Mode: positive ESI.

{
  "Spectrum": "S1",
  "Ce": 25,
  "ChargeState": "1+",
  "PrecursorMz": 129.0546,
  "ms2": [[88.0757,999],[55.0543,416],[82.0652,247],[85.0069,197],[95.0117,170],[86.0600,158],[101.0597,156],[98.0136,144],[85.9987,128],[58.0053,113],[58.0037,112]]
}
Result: Composition C6H9O3+; not identified further. A better scan would help confirm this. Much of the strong signal is not assigned to this ion. RT = 21.7 min

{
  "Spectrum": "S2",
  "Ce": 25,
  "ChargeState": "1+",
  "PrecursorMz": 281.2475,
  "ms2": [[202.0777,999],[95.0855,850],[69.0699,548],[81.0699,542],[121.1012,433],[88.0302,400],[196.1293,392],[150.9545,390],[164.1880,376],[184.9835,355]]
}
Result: Composition C18H33O2+; not identified further. RT = 21.3 min

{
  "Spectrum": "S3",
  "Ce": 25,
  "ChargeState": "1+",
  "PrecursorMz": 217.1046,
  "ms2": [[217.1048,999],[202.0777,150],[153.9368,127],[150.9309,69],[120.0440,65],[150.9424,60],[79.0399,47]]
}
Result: Likely inorganic or metal-containing ion. A better scan would help confirm this. RT = 22.0 min

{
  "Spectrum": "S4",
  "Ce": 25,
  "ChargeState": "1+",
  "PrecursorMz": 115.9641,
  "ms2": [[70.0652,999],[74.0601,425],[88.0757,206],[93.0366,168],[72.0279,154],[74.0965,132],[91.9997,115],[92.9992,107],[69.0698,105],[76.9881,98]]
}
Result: No formula scored well. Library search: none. RT = 22.2 min

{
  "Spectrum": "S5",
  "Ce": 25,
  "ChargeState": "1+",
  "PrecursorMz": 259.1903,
  "ms2": [[129.0545,999,"C6H9O3+"],[101.0596,917,"C5H9O2+"],[147.0651,779,"C6H11O4+"],[111.0440,758,"C6H7O2+"],[71.0856,244,"C5H11+"],[57.0699,215,"C4H9+"],[202.0777,208],[55.0543,105,"C4H7+"],[137.1578,88],[89.0560,80]]
}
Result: Likely Mono(2-ethylhexyl) adipate, CCCCC(CC)COC(=O)CCCCC(=O)O or a close isomer (C14H26O4, [M+H]+). RT = 22.2 min.
Ranked candidates for C14H26O4 [M+H]+: Mono(2-ethylhexyl) adipate, CCCCC(CC)COC(=O)CCCCC(=O)O: 20%; Diisobutyl adipate, CC(C)COC(=O)CCCCC(=O)OCC(C)C: 4%; not listed: 76%

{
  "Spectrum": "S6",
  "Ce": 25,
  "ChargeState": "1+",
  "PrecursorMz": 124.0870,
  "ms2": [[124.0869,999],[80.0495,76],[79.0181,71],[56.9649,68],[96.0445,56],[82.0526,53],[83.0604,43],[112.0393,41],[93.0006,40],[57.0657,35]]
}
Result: Tentative composition C6H10N3+. RT = 21.6 min

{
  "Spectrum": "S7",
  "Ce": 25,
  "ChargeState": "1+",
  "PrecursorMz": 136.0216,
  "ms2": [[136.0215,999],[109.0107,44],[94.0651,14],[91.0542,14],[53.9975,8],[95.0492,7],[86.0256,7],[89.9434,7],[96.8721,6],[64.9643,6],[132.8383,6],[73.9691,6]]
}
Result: Composition C7H6NS+; not identified further. RT = 21.9 min

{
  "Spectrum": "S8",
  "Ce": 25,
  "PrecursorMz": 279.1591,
  "ms2": [[149.0232,999,"C8H5O3+"],[95.0855,100,"C7H11+"],[81.0699,83,"C6H9+"],[109.1010,81,"C8H13+"],[67.0543,50,"C5H7+"],[123.1167,46,"C9H15+"],[202.0777,45]]
}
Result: Likely formula C16H22O4 ([M+H]+, ion C16H23O4+). Likely class: Benzene and substituted derivatives. RT = 21.9 min.
Ranked candidates for C16H22O4 [M+H]+: Dibutyl phthalate, CCCCOC(=O)c1ccccc1C(=O)OCCCC: 30%; Diisobutyl phthalate, CC(C)COC(=O)c1ccccc1C(=O)OCC(C)C: 8%; not listed: 62%

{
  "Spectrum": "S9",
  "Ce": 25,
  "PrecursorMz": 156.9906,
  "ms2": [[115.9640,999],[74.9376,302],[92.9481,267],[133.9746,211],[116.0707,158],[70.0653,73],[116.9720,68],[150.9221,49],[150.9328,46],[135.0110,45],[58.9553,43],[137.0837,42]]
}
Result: Likely inorganic or metal-containing ion. RT = 21.1 min

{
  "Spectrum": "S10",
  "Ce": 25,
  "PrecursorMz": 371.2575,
  "ms2": [[129.0546,999,"C6H9O3+"],[147.0650,658],[111.0441,582,"C6H7O2+"],[101.0597,335,"C5H9O2+"],[71.0856,119,"C5H11+"],[259.1904,47]]
}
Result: Tentative composition C24H35O3+. This spectrum alone may not be enough to confirm it. The spectrum may be mixed. RT = 21.9 min.
Ranked candidates for C24H34O3 [M+H]+: 3-oxochola-4,6-dien-24-oate, CC(CCC(=O)O)C1CCC2C3C=CC4=CC(=O)CCC4(C)C3CCC12C: 31%; CC(CCC(=O)O)C1CCC2C3C=CC4=CCCC(=O)C4(C)C3CCC12C: 3%; not listed: 66%

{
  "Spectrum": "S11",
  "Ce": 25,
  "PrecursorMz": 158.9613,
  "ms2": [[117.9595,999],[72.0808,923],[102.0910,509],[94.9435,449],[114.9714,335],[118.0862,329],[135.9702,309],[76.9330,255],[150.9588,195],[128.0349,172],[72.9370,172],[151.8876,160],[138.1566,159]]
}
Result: Likely inorganic or metal-containing ion. RT = 22.2 min

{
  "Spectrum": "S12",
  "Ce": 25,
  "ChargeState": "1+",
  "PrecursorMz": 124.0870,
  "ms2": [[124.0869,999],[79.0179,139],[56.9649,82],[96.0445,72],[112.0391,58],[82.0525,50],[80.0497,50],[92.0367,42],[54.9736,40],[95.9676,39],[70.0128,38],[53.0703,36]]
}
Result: Tentative composition C6H10N3+. A better scan would help confirm this. RT = 22.2 min

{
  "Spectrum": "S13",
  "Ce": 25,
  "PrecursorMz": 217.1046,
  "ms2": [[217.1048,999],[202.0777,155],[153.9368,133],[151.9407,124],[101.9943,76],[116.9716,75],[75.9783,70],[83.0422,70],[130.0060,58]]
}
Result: Likely inorganic or metal-containing ion. A better scan would help confirm this. RT = 21.4 min

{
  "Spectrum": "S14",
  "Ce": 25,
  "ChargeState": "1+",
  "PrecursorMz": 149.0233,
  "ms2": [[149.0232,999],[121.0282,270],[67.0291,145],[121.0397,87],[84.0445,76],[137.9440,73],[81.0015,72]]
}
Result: Tentative composition C8H5O3+. Possibly formed in the source. RT = 21.9 min

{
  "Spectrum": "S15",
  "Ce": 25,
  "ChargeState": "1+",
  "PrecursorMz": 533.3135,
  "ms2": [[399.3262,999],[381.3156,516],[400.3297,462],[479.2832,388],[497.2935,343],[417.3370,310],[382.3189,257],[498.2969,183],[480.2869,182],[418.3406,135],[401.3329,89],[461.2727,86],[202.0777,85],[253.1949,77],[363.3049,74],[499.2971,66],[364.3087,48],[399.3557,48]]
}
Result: Composition C27H49O8S+; not identified further. RT = 22.3 min

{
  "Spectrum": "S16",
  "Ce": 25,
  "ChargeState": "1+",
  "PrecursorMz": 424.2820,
  "ms2": [[252.2687,999,"C17H34N+"],[424.2826,848,"C20H43NO6P+ precursor"],[270.2792,472,"C17H36NO+"],[406.2712,199,"C20H41NO5P+ (loss of H2O)"],[202.0777,152],[350.2453,110,"C17H37NO4P+ (loss of C3H6O2)"],[150.9343,109],[253.2723,90],[155.0102,89,"C3H8O5P+"],[150.9277,61],[247.8018,59],[201.0115,57]]
}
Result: A weak lead: LPE O-15:1, C20H42NO6P, [M+H]+. RT = 21.4 min

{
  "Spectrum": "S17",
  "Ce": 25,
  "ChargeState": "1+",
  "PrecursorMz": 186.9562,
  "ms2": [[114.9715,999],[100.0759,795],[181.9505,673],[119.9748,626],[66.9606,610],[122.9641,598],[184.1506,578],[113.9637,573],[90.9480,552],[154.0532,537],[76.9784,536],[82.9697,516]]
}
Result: Likely inorganic or metal-containing ion. RT = 22.3 min

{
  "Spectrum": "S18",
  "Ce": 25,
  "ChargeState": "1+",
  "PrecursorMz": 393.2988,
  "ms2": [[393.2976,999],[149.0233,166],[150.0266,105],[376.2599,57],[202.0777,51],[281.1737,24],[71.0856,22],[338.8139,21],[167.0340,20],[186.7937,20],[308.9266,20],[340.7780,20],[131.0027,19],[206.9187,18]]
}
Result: Tentative composition C22H42NaO4+. A better scan would help confirm this. RT = 22.0 min

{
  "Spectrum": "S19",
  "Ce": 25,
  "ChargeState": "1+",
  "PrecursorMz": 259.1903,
  "ms2": [[129.0546,999,"C6H9O3+"],[101.0597,856,"C5H9O2+"],[111.0440,838,"C6H7O2+"],[147.0650,617,"C6H11O4+"],[202.0777,229],[71.0855,189,"C5H11+"],[83.0492,186,"C5H7O+"],[57.0700,163,"C4H9+"],[150.9340,149],[78.0039,105],[217.9568,102],[151.0649,85]]
}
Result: Likely Mono(2-ethylhexyl) adipate, CCCCC(CC)COC(=O)CCCCC(=O)O or a close isomer (C14H26O4, [M+H]+). Likely class: Fatty Acyls. RT = 21.3 min.
Ranked candidates for C14H26O4 [M+H]+: Mono(2-ethylhexyl) adipate, CCCCC(CC)COC(=O)CCCCC(=O)O: 20%; Diisobutyl adipate, CC(C)COC(=O)CCCCC(=O)OCC(C)C: 4%; not listed: 76%

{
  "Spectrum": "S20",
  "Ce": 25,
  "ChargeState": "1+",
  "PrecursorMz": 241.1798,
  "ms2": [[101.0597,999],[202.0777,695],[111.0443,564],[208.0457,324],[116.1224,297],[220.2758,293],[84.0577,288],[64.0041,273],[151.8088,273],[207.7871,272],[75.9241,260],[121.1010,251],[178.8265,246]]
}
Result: Tentative composition C14H25O3+. Much of the strong signal is not assigned to this ion. RT = 21.2 min

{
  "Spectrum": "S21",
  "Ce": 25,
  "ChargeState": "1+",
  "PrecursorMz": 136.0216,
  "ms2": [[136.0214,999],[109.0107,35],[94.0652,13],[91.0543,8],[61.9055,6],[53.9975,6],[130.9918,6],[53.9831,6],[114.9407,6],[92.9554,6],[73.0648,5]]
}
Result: Composition C7H6NS+; not identified further. RT = 21.3 min

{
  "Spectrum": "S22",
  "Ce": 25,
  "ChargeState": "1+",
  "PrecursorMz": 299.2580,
  "ms2": [[283.1762,999],[299.2581,968,"C18H35O3+ precursor"],[155.1429,953,"C10H19O+"],[81.0700,921,"C6H9+"],[202.0777,849],[111.1171,806,"C8H15+"],[95.0857,778,"C7H11+"],[71.0856,775,"C5H11+"],[245.2269,770,"C18H29+ (loss of 3 H2O)"],[83.0855,727,"C6H11+"],[263.2366,699,"C18H31O+ (loss of 2 H2O)"],[57.0699,645,"C4H9+"],[281.2486,619],[97.1013,542,"C7H13+"],[123.1170,542,"C9H15+"],[109.1012,504,"C8H13+"],[161.1323,400,"C12H17+"],[184.9879,369]]
}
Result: Likely formula C18H34O3 ([M+H]+, ion C18H35O3+). Likely class: Fatty Acyls. RT = 21.3 min.
Ranked candidates for C18H34O3 [M+H]+: FA 18:1+1O, CCCCCCCCC1OC1CCCCCCCC(=O)O: 30%; not listed: 70%

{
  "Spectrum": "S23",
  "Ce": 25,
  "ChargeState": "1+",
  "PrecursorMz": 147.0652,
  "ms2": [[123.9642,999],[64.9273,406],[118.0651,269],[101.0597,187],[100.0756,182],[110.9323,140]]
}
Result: Composition C6H11O4+; not identified further. Much of the strong signal is not assigned to this ion. RT = 21.4 min

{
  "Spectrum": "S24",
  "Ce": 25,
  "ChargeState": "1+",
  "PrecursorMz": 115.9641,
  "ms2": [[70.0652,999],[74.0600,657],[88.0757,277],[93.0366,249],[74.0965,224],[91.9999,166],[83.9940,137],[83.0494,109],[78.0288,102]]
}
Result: No formula scored well. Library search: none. RT = 21.7 min

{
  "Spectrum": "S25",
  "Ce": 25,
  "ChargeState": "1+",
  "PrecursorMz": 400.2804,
  "ms2": [[133.0607,999,"C4H9N2O3+"],[87.0553,101,"C3H7N2O+"],[134.0641,75],[382.4049,71],[211.2056,54,"C14H27O+"],[268.2272,49,"C16H30NO2+"],[173.0558,45,"C6H9N2O4+"],[202.0777,41]]
}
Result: [M+H]+ of C20H37N3O5; a weak lead is CCCCCCCCCCCCCC(=O)NCC(=O)NC(CC(N)=O)C(=O)O or something close to it. RT = 21.3 min.
Ranked candidates for C20H37N3O5 [M+H]+: CCCCCCCCCCCCCC(=O)NCC(=O)NC(CC(N)=O)C(=O)O: 70%; not listed: 30%

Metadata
Organism or sample type: Homo sapiens
Mass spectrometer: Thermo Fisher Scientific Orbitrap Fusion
Extract: methanol
Material: infant stool
Clinical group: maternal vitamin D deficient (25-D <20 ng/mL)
This injection: chromatography: Reversed phase; Phenomenex Luna C18 (100 mm x 1 mm, 3-micron, 100 angstrom Pore); sample source: Infant Stool MS Ionization; vitamin d status: Low
Dataset: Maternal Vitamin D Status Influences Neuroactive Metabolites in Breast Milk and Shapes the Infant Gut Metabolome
